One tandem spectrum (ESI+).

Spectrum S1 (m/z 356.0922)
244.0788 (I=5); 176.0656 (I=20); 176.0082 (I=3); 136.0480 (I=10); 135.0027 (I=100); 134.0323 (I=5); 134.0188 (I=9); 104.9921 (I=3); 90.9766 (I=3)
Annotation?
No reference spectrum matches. Candidate ion formulas, none certain: C12H23NO7PS+, score 0.11. Eluted at 0.3 min.

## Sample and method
Species: Homo sapiens
Acquired on: Q Exactive
Study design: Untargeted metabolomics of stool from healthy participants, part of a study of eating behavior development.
Extract: ethanol-water (9:1)
Method: C18 RP-UHPLC, Q Exactive, positive mode
Clinical group: healthy
Material: stool
Study: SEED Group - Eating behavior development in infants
